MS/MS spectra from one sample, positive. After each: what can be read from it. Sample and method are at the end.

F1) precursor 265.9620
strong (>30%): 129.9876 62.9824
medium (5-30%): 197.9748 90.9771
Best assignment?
Reads as inorganic or metal-containing ion. Estimated probability 0.80. Eluted at 12.1 min.

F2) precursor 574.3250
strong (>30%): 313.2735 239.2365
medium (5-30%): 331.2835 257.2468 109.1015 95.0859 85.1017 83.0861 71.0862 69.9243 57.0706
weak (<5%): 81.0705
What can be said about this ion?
A weak lead: SQMG 16:0, C25H48O11S, [M+NH4]+. Estimated probability 0.67. Eluted at 12.6 min.
Fragment ions: m/z 313.2735 C19H37O3+ | m/z 109.1015 C8H13+ | m/z 95.0859 C7H11+ | m/z 85.1017 C6H13+ | m/z 83.0861 C6H11+ | m/z 81.0705 C6H9+ | m/z 71.0862 C5H11+ | m/z 57.0706 C4H9+

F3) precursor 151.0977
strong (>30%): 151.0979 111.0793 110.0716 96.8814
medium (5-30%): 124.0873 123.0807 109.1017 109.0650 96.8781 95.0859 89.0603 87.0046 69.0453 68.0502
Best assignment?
Ion formula probably C7H11N4+. Eluted at 12.6 min.

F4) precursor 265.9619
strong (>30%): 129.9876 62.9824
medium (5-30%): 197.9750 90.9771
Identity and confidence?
Reads as inorganic or metal-containing ion. Estimated probability 0.80. Eluted at 12.8 min.

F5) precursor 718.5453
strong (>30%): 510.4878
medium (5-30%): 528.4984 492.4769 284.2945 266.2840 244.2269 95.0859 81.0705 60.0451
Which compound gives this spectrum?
Ion C39H76NO10+, likely [M+H]+ of C39H75NO10; structure open. Likely class: Sphingolipids. Estimated probability 0.93. Eluted at 13.6 min.
Fragment ions: m/z 528.4984 C32H66NO4+ | m/z 510.4878 C32H64NO3+ | m/z 284.2945 C18H38NO+ | m/z 266.2840 C18H36N+ | m/z 244.2269 C14H30NO2+ | m/z 95.0859 C7H11+ | m/z 81.0705 C6H9+ | m/z 60.0451 C2H6NO+
Chance of each structure for C39H75NO10 [M+H]+: CCCCCCCCCCCCCCCC(O)C(COC1OC(C(=O)OC)C(O)C(O)C1O)NC(=O)C(O)CCCCCCCCCCCC, p=0.16 | other, p=0.84

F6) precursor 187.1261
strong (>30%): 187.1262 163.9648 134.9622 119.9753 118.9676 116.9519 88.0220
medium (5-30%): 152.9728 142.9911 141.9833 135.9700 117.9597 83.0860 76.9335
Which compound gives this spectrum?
Ion formula probably C9H19N2S+. This spectrum alone may not be enough to confirm it. Some main peaks are unassigned, so the spectrum may be mixed. Eluted at 12.4 min.

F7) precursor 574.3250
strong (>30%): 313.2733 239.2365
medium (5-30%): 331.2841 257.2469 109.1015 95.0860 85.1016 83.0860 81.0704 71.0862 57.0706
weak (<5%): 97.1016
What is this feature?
Ion formula C25H52NO11S+; adduct and structure open. Likely class: Glycerolipids. Estimated probability 0.99. Eluted at 13.5 min.
Fragment ions: m/z 331.2841 C19H39O4+ | m/z 239.2365 C16H31O+ | m/z 109.1015 C8H13+ | m/z 97.1016 C7H13+ | m/z 95.0860 C7H11+ | m/z 85.1016 C6H13+ | m/z 83.0860 C6H11+ | m/z 81.0704 C6H9+ | m/z 71.0862 C5H11+ | m/z 57.0706 C4H9+

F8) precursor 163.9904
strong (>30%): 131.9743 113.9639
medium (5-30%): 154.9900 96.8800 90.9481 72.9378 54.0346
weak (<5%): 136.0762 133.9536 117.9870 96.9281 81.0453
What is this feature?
Reads as inorganic or metal-containing ion. Estimated probability 0.80. Eluted at 12.3 min.

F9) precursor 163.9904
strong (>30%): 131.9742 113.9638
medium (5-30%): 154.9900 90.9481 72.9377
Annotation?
Reads as inorganic or metal-containing ion. Estimated probability 0.80. Eluted at 12.9 min.

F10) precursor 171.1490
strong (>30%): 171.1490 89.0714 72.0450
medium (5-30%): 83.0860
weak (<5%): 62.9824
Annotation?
Ion C9H19N2O+, likely [M+H]+ of C9H18N2O; structure open. Estimated probability 0.90. Eluted at 12.1 min.
Fragment ions: m/z 171.1490 C9H19N2O+ (precursor) | m/z 89.0714 C3H9N2O+ | m/z 83.0860 C6H11+ | m/z 72.0450 C3H6NO+
Chance of each structure for C9H18N2O [M+H]+: 3-Cyclohexyl-1,1-dimethylurea, CN(C)C(=O)NC1CCCCC1, p=0.28 | other, p=0.72

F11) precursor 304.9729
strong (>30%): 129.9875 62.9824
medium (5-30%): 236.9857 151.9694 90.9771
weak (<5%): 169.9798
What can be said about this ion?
Reads as inorganic or metal-containing ion. Estimated probability 0.80. Eluted at 12.5 min.

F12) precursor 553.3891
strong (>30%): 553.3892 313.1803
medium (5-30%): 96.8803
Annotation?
Ion formula C30H58NaO5S+; adduct and structure open. This ion alone may not settle the call. Eluted at 13.5 min.

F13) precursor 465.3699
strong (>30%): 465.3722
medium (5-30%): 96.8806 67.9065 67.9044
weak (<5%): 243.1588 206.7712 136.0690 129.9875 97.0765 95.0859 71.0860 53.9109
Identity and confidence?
By mass alone: 97.0765 C5H9N2+, 95.0859 C7H11+, 71.0860 C5H11+. No confident formula. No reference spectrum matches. Eluted at 12.1 min.

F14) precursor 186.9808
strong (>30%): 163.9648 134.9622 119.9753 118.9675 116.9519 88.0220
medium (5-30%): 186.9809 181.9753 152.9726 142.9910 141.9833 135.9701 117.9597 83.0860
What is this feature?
Reads as inorganic or metal-containing ion. Estimated probability 0.80. Eluted at 13.1 min.

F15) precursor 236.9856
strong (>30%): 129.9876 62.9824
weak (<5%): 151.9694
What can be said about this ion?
Reads as inorganic or metal-containing ion. Estimated probability 0.80. Eluted at 12.2 min.

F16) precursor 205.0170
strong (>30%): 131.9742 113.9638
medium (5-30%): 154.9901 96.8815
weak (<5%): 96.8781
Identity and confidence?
Reads as inorganic or metal-containing ion. Estimated probability 0.80. Eluted at 13.3 min.

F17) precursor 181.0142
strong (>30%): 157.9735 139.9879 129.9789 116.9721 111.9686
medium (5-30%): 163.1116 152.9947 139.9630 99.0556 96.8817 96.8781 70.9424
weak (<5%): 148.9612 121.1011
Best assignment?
Reads as inorganic or metal-containing ion. Estimated probability 0.80. Eluted at 13.6 min.

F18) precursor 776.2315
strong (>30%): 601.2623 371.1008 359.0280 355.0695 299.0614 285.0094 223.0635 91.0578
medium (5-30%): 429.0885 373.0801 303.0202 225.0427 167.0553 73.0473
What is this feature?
Reads as siloxane background ion. Estimated probability 0.95. Eluted at 12.6 min.

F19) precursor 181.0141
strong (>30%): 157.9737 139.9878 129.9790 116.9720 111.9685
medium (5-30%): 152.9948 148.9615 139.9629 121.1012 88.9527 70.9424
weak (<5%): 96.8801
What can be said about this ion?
Reads as inorganic or metal-containing ion. Estimated probability 0.80. Eluted at 13.0 min.

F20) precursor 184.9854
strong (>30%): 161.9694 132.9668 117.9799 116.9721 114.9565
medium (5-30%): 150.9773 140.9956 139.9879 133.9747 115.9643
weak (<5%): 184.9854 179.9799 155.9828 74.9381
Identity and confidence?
Reads as inorganic or metal-containing ion. Estimated probability 0.80. Eluted at 12.3 min.

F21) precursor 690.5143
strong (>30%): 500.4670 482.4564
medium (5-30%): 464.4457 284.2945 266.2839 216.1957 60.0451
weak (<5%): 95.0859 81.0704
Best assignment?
Ion formula C37H72NO10+; adduct and structure open. Eluted at 12.4 min.

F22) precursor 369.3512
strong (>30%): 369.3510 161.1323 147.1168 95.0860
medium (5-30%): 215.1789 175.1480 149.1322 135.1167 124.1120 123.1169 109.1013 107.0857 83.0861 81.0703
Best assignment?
Tentatively 5-beta-cholestan-3-beta,6-beta-diol, CC(C)CCCC(C)C1CCC2C3CC(O)C4CC(O)CCC4(C)C3CCC12C or a related isomer (C27H48O2, [M+H-2H2O]+). Likely class: Steroids and steroid derivatives. Estimated probability 0.67. Eluted at 12.2 min.
Fragment ions: m/z 369.3510 C27H45+ (precursor) | m/z 175.1480 C13H19+ | m/z 161.1323 C12H17+ | m/z 149.1322 C11H17+ | m/z 147.1168 C11H15+ | m/z 135.1167 C10H15+ | m/z 123.1169 C9H15+ | m/z 109.1013 C8H13+ | m/z 107.0857 C8H11+ | m/z 95.0860 C7H11+ | m/z 83.0861 C6H11+ | m/z 81.0703 C6H9+
Chance of each structure: Cholesterol, CC(C)CCCC(C)C1CCC2C3CC=C4CC(O)CCC4(C)C3CCC12C as [M+H-H2O]+, p=0.30 | 5-beta-cholestan-3-beta,6-beta-diol, CC(C)CCCC(C)C1CCC2C3CC(O)C4CC(O)CCC4(C)C3CCC12C as [M+H-2H2O]+, p=0.05 | other, p=0.65

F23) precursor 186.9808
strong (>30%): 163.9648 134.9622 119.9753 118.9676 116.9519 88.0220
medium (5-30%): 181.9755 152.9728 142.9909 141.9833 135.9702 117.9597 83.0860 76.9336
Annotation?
Reads as inorganic or metal-containing ion. Estimated probability 0.80. Eluted at 12.1 min.

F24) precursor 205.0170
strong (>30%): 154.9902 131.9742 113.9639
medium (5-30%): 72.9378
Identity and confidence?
Reads as inorganic or metal-containing ion. Estimated probability 0.80. Eluted at 12.4 min.

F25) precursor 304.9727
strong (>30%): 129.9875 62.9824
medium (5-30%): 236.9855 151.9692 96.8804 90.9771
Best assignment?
Reads as inorganic or metal-containing ion. Estimated probability 0.80. Eluted at 13.5 min.

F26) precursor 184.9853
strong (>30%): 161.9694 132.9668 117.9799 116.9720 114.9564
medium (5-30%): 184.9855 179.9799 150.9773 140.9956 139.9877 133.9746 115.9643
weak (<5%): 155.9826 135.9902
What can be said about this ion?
Reads as inorganic or metal-containing ion. Estimated probability 0.80. Eluted at 13.3 min.

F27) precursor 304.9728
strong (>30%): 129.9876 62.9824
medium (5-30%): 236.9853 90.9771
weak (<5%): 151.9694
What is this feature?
Reads as inorganic or metal-containing ion. Estimated probability 0.80. Eluted at 13.1 min.

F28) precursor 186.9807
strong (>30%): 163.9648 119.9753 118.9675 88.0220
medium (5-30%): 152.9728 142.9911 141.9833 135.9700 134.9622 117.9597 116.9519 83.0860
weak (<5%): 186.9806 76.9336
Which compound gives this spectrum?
Reads as inorganic or metal-containing ion. Estimated probability 0.80. Eluted at 13.6 min.

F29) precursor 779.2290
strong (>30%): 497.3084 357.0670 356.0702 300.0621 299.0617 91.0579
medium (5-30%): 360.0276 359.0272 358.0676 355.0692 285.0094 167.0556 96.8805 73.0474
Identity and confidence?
No confident formula. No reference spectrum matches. Eluted at 12.6 min.

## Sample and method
Source given for the study: environmental samples
Acquired on: QExactive+
Study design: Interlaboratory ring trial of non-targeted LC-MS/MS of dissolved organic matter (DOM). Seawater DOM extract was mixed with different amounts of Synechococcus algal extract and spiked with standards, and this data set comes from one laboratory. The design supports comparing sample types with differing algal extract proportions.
Sample metadata: treatment: DOM plus low algal extract (5 ug); material: seawater DOM extract (SPE PPL) mixed with algal extract
Project: DOM LCMS Interlab Ring Trial - Lab 9
